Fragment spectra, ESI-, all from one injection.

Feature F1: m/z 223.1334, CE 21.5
TALL at m/z 223.1333 [C13H19O3- (precursor)].
SHORT at m/z 161.8845, 162.8921, 166.0623, 179.1432 [C12H19O- loss of CO2], 190.8872, 195.1382 [C12H19O2- loss of CO].
Identity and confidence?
Likely formula C13H20O3 ([M-H]-, ion C13H19O3-). This scan alone may not settle the call. Retention time: 1.1 min.

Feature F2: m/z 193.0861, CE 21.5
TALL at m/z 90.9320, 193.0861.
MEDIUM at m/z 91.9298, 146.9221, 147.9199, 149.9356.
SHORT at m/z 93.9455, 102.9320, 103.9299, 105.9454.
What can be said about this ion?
Likely inorganic or metal-containing ion. The spectrum may be mixed. Retention time: 1.1 min.

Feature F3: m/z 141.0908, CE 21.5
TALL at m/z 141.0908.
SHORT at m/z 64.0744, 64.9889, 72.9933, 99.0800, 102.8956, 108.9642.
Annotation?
Precursor loses C2H2O to 99.0800. Retention time: 1.1 min.

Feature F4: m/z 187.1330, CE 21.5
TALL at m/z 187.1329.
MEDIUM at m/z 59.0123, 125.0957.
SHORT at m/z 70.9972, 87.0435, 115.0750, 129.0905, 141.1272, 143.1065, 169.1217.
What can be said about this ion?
Precursor loses H2O to 169.1217, CH2O2 to 141.1272. Retention time: 1.1 min.

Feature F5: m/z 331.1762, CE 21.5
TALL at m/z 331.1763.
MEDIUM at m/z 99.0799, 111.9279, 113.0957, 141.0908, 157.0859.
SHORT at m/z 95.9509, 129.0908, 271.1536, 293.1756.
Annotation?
Tentative composition C16H27O7-. This ion alone may not settle the call. Retention time: 1.1 min.

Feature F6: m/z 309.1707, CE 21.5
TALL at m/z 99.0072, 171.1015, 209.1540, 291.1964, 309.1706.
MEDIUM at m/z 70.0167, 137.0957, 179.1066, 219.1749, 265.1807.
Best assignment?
Composition C17H25O5-; not identified further. This scan alone may not settle the call. Retention time: 1.1 min.

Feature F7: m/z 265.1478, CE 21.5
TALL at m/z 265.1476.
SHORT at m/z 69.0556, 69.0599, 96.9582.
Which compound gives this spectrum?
Composition C12H25O4S-; not identified further. This scan alone may not settle the call. Retention time: 1.1 min.

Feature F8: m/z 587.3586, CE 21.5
TALL at m/z 236.1048 [C13H16O4-•], 293.1758 [C17H25O4-].
MEDIUM at m/z 221.1540 [C14H21O2-].
SHORT at m/z 71.0122, 220.1468.
Which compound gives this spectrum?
Tentative composition C34H51O8-. Retention time: 1.1 min.

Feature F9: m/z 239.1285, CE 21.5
TALL at m/z 195.1381 [C12H19O2- loss of CO2], 239.1284 [C13H19O4- (precursor)].
MEDIUM at m/z 93.0330, 154.0623.
SHORT at m/z 101.0591, 167.1428, 182.0572, 196.1412, 223.0280.
What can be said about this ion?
Likely formula C13H20O4 ([M-H]-, ion C13H19O4-). This scan alone may not settle the call. The spectrum may be mixed. Retention time: 1.1 min.

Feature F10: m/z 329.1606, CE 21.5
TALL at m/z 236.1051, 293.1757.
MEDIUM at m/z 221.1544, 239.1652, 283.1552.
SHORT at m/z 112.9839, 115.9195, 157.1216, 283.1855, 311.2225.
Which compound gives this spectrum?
Composition C16H25O7-; not identified further. This scan alone may not settle the call. The spectrum may be mixed. Retention time: 1.1 min.

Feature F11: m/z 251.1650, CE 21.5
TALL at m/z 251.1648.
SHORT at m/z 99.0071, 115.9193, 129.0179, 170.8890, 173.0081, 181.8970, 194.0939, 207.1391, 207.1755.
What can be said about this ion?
Tentative composition C15H23O3-. This scan alone may not settle the call. The spectrum may be mixed. Retention time: 1.1 min.

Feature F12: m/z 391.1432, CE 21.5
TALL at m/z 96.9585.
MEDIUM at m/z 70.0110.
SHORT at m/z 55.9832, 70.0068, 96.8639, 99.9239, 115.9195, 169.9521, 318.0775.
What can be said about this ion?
Tentative composition C17H27O8S-. This ion alone may not settle the call. Much of the strong signal is not assigned to this ion. Retention time: 1.1 min.

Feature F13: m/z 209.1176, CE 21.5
TALL at m/z 209.1176 [C12H17O3- (precursor)].
SHORT at m/z 152.0836, 164.8944, 176.8576, 177.0907, 177.8586, 179.1068 [C11H15O2- loss of CH2O], 195.1017 [C11H15O3- loss of CH2].
Identity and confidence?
Tentative composition C12H17O3-. This scan alone may not settle the call. Retention time: 1.1 min.

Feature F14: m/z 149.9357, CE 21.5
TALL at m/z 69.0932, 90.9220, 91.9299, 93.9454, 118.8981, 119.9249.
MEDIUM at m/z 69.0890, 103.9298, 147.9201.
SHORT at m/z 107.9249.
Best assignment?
Likely inorganic or metal-containing ion. Retention time: 1.2 min.

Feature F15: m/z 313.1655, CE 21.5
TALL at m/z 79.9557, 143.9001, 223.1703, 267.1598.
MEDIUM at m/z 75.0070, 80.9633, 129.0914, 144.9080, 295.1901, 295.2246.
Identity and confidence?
Tentative composition C16H25O6-. Retention time: 1.2 min.

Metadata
Source: Solanum lycopersicum
Instrument: Thermo Q Exactive Plus Orbitrap
This injection: strain: Moneymaker; extract: isopropanol/chloroform/methanol lipid extraction; method: C30 reversed phase, negative mode; material: roots; treatment: hypoxia (48 h waterlogging)
Dataset: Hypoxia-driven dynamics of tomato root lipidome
